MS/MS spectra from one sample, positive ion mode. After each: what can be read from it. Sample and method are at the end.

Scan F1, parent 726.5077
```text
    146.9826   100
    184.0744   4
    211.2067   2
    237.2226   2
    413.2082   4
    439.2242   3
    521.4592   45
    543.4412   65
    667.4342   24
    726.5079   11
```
C38H74NNaO8P+; most likely C38H74NO8P as [M+Na]+. No structure assigned. Class: Glycerophospholipids. Retention time: 16.4 min.
Fragment ions: m/z 146.9826 C2H5NaO4P+; m/z 521.4592 C33H61O4+; m/z 543.4412 C33H60NaO4+; m/z 667.4342 C35H65NaO8P+ (C3H9N lost); m/z 726.5079 C38H74NNaO8P+ (precursor)

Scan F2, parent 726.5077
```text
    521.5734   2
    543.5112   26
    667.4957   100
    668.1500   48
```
C38H74NNaO8P+; most likely C38H74NO8P as [M+Na]+. No structure assigned. A better scan would help confirm this. Retention time: 16.4 min.

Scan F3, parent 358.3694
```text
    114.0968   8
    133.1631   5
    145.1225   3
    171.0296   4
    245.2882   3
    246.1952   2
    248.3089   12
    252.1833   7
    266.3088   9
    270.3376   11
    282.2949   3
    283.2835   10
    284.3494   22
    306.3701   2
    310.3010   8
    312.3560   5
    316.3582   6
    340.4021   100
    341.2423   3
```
Ion formula C22H48NO2+; adduct and structure open. Retention time: 16.5 min.

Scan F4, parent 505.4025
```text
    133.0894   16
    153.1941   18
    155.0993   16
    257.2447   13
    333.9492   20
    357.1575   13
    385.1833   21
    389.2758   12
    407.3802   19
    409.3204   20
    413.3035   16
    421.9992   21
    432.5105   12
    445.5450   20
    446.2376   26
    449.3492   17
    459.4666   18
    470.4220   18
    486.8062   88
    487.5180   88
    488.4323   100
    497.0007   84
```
Ion formula probably C30H53N2O4+. A better scan would help confirm this. Some main peaks are unassigned, so the spectrum may be mixed. Retention time: 16.5 min.

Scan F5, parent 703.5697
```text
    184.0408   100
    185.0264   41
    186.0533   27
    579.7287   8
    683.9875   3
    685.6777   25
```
Ion formula probably C47H75O4+. A better scan would help confirm this. Some main peaks are unassigned, so the spectrum may be mixed. Retention time: 16.5 min.

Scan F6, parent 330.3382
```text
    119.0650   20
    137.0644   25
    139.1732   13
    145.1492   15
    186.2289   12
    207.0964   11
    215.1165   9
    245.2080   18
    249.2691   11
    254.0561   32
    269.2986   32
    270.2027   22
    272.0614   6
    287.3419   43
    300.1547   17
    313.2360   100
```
Ion formula probably C20H44NO2+. Some main peaks are unassigned, so the spectrum may be mixed. Retention time: 16.6 min.

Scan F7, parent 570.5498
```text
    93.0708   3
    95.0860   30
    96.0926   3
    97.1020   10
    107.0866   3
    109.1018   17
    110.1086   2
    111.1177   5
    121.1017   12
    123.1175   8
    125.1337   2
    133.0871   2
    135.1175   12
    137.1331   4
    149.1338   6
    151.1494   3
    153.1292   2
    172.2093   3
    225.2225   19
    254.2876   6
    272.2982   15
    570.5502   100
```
Ion formula probably C35H72NO4+. A better scan would help confirm this. Retention time: 16.6 min.
Fragment ions: m/z 93.0708 C7H9+; m/z 95.0860 C7H11+; m/z 97.1020 C7H13+; m/z 107.0866 C8H11+; m/z 109.1018 C8H13+; m/z 111.1177 C8H15+; m/z 121.1017 C9H13+; m/z 123.1175 C9H15+; m/z 125.1337 C9H17+; m/z 135.1175 C10H15+; m/z 137.1331 C10H17+; m/z 149.1338 C11H17+; m/z 151.1494 C11H19+; m/z 225.2225 C15H29O+; m/z 570.5502 C35H72NO4+ (precursor)

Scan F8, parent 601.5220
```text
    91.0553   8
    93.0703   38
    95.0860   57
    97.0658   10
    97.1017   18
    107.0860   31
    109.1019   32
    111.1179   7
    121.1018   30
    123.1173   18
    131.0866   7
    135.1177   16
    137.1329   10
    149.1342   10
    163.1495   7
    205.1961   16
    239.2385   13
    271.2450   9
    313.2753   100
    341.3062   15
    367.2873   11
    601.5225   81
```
Ion formula probably C39H69O4+. Retention time: 16.6 min.
Fragment ions: m/z 91.0553 C7H7+; m/z 93.0703 C7H9+; m/z 95.0860 C7H11+; m/z 97.0658 C6H9O+; m/z 97.1017 C7H13+; m/z 107.0860 C8H11+; m/z 109.1019 C8H13+; m/z 111.1179 C8H15+; m/z 121.1018 C9H13+; m/z 123.1173 C9H15+; m/z 131.0866 C10H11+; m/z 135.1177 C10H15+; m/z 137.1329 C10H17+; m/z 149.1342 C11H17+; m/z 163.1495 C12H19+; m/z 205.1961 C15H25+; m/z 239.2385 C16H31O+; m/z 313.2753 C19H37O3+; m/z 341.3062 C21H41O3+; m/z 367.2873 C22H39O4+; m/z 601.5225 C39H69O4+ (precursor)

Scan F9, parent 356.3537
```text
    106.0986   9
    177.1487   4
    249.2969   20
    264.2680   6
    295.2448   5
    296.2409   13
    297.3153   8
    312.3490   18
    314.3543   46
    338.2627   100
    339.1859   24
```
Ion formula C22H46NO2+; adduct and structure open. Some main peaks are unassigned, so the spectrum may be mixed. Retention time: 16.6 min.

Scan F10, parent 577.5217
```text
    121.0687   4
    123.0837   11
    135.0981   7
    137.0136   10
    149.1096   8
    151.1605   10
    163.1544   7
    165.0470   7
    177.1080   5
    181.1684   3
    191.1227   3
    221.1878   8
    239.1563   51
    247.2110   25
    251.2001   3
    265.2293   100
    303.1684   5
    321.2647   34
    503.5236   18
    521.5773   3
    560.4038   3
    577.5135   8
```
Ion formula C37H69O4+; adduct and structure open. A better scan would help confirm this. Some main peaks are unassigned, so the spectrum may be mixed. Retention time: 16.7 min.

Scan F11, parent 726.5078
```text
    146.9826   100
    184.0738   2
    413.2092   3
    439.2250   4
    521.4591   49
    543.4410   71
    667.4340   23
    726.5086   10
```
C38H74NNaO8P+; most likely C38H74NO8P as [M+Na]+. No structure assigned. Retention time: 16.7 min.
Fragment ions: m/z 146.9826 C2H5NaO4P+; m/z 521.4591 C33H61O4+; m/z 543.4410 C33H60NaO4+; m/z 667.4340 C35H65NaO8P+ (C3H9N lost); m/z 726.5086 C38H74NNaO8P+ (precursor)

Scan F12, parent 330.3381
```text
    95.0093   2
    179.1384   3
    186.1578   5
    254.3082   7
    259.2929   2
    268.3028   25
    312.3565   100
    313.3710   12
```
Ion formula probably C20H44NO2+. Some main peaks are unassigned, so the spectrum may be mixed. Retention time: 16.7 min.

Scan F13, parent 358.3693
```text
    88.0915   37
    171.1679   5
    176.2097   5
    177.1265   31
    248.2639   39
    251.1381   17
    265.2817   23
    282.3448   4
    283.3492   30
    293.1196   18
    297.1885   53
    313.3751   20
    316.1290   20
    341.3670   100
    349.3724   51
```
Ion formula C22H48NO2+; adduct and structure open. Retention time: 16.8 min.

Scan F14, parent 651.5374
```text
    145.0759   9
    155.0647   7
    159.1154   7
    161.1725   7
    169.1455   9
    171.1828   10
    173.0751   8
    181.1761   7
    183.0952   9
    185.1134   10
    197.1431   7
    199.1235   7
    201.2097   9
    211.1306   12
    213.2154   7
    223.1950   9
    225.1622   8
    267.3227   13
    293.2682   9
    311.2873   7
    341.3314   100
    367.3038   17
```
Ion formula C43H71O4+; adduct and structure open. A better scan would help confirm this. Some main peaks are unassigned, so the spectrum may be mixed. Retention time: 16.8 min.

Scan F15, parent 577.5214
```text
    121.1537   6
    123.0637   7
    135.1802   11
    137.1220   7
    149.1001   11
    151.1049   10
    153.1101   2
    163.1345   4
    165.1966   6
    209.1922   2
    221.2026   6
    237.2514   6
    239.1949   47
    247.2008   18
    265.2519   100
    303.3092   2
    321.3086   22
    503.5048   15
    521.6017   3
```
Ion formula probably C37H69O4+. Retention time: 16.8 min.

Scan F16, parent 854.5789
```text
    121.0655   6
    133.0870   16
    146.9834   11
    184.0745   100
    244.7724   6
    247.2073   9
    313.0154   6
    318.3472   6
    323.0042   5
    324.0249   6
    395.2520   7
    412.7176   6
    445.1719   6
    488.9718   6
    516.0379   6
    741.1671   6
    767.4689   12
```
Ion formula probably C43H85NO13P+. Class: Glycerophospholipids. Retention time: 16.8 min.
Fragment ions: m/z 121.0655 C8H9O+; m/z 133.0870 C6H13O3+; m/z 184.0745 C5H15NO4P+; m/z 247.2073 C17H27O+

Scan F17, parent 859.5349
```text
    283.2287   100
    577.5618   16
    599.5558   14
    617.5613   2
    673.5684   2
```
Tentatively the lipid PI 34:1 (C43H81O13P, [M+Na]+). A better scan would help confirm this. Retention time: 16.9 min.
Fragment ions: m/z 283.2287 C17H31O3+

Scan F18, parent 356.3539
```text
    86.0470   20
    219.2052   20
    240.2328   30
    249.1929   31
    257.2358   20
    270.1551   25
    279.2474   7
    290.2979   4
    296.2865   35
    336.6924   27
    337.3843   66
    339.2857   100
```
Ion formula C22H46NO2+; adduct and structure open. Some main peaks are unassigned, so the spectrum may be mixed. Retention time: 16.9 min.

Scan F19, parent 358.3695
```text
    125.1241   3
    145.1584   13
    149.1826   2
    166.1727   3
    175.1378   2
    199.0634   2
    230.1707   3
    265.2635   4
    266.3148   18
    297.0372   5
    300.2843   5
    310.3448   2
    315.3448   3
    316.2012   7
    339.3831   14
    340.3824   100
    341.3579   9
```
Ion formula probably C22H48NO2+. Retention time: 16.9 min.

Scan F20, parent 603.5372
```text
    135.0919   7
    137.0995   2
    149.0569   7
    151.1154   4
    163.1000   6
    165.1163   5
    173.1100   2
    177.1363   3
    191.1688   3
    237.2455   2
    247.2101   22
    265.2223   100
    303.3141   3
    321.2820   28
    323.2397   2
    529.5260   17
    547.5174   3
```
Ion formula C39H71O4+; adduct and structure open. A better scan would help confirm this. Some main peaks are unassigned, so the spectrum may be mixed. Retention time: 17.0 min.

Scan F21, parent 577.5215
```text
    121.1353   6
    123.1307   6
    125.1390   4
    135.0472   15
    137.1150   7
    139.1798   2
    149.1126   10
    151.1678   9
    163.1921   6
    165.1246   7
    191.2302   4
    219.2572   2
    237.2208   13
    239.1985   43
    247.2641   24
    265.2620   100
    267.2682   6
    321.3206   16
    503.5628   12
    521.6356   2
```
Ion formula C37H69O4+; adduct and structure open. A better scan would help confirm this. Some main peaks are unassigned, so the spectrum may be mixed. Retention time: 17.0 min.

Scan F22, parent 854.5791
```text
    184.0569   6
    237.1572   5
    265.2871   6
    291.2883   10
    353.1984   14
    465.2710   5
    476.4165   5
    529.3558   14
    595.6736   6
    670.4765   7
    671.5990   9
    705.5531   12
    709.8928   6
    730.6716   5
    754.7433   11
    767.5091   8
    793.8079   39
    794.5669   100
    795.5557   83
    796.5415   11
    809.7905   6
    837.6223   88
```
Ion formula probably C43H85NO13P+. Retention time: 17.0 min.

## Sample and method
Source: Homo sapiens
Mass spectrometer: LTQ Orbitrap Velos
Study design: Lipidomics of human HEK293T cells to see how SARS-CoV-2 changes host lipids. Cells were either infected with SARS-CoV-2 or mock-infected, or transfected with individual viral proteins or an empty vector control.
Material: cells
Time: 48 h
Treatment: viral protein NSP11 plasmid
Strain: HEK293T
Title: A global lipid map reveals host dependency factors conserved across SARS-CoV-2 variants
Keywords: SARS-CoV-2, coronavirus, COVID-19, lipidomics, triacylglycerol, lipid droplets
